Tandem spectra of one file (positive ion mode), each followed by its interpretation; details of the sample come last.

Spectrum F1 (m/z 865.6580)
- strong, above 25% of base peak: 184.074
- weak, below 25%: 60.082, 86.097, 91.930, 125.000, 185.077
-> By mass alone: 86.097 C5H12N+, 60.082 C3H10N+. Elutes at 11.8 min.

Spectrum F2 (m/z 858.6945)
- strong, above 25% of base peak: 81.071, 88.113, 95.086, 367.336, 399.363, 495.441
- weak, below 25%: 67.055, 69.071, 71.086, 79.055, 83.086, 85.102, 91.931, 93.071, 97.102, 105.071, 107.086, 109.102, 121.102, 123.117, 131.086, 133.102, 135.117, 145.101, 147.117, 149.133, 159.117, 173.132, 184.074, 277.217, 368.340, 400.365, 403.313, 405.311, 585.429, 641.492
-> By mass alone: 109.102 C8H13+, 95.086 C7H11+, 88.113 C5H14N+, 81.071 C6H9+, 67.055 C5H7+. Elutes at 15.1 min.

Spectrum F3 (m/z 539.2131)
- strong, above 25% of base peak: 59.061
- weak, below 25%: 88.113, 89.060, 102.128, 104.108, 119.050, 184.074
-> By mass alone: 88.113 C5H14N+, 59.061 C2H7N2+. Elutes at 2.6 min.

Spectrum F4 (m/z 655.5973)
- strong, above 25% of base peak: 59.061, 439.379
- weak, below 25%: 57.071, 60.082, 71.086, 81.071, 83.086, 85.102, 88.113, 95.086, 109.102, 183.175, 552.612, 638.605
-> Assigned ions: 439.379 C27H51O4+, 109.102 C8H13+, 95.086 C7H11+, 71.086 C5H11+, 59.061 C2H7N2+, 57.071 C4H9+. Likely formula C39H75NO5 ([M+NH4]+, ion C39H79N2O5+). Confidence 0.77. Elutes at 14.4 min.

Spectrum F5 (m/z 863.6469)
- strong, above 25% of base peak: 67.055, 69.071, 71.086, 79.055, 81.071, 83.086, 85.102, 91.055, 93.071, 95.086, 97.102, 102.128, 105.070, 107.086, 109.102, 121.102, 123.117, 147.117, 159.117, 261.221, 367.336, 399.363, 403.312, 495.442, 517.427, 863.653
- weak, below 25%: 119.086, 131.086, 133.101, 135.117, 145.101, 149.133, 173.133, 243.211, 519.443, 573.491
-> By mass alone: 109.102 C8H13+, 95.086 C7H11+, 93.071 C7H9+, 81.071 C6H9+, 67.055 C5H7+. Elutes at 15.1 min.

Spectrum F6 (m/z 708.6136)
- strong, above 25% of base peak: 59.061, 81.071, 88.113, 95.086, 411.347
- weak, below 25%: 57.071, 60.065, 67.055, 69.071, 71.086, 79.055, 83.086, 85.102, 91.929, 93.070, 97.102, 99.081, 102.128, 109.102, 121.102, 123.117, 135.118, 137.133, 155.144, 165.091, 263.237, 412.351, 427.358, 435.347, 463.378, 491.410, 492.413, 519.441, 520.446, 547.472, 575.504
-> Fragments: 491.410 C31H55O4+, 411.347 C25H47O4+, 95.086 C7H11+, 81.071 C6H9+. Tentative composition C43H82NO6+. Confidence 0.74. Elutes at 14.6 min.

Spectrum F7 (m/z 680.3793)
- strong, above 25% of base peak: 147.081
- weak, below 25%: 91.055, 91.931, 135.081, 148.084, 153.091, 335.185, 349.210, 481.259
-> Tentative composition C39H54NO9+. Confidence 0.53. Elutes at 5.3 min.

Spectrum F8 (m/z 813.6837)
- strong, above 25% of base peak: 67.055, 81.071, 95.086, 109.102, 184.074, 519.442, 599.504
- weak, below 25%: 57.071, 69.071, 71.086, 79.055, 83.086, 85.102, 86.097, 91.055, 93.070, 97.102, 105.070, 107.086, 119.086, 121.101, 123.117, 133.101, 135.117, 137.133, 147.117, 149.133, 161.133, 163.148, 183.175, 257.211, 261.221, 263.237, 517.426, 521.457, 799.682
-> Composition C47H94N2O6P+; not identified further. Class: Sphingolipids. A better scan would help confirm this. Confidence 0.93. Elutes at 15.5 min.

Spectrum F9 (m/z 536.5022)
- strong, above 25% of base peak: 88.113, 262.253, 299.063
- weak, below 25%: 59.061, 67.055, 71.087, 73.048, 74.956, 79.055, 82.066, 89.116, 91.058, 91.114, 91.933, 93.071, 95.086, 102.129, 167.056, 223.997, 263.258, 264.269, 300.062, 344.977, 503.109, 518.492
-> Main product ions: 518.492 C34H64NO2+, 264.269 C18H34N+, 262.253 C18H32N+, 93.071 C7H9+, 88.113 C5H14N+, 82.066 C5H8N+. Probably Cer 34:2;O2, C34H65NO3, as [M+H]+. Confidence 0.74. Elutes at 12.2 min.

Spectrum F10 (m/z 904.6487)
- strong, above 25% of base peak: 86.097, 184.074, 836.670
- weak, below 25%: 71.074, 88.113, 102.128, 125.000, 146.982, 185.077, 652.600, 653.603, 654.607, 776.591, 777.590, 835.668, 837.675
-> By mass alone: 88.113 C5H14N+, 86.097 C5H12N+. Elutes at 14.1 min.

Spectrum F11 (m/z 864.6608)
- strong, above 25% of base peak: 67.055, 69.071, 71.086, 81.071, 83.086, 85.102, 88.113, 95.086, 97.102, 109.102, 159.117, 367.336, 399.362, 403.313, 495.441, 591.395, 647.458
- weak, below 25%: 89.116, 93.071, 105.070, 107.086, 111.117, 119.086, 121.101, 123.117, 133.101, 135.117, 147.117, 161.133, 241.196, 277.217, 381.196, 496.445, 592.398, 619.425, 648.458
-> By mass alone: 109.102 C8H13+, 95.086 C7H11+, 88.113 C5H14N+, 81.071 C6H9+, 71.086 C5H11+. Elutes at 15.7 min.

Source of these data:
Species: Homo sapiens
Mass spectrometer: Q-Exactive
Preparation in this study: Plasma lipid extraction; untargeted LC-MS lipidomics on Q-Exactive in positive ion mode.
Material: plasma
Method: positive mode LC-MS, Q-Exactive
Clinical group: normal control
Dataset: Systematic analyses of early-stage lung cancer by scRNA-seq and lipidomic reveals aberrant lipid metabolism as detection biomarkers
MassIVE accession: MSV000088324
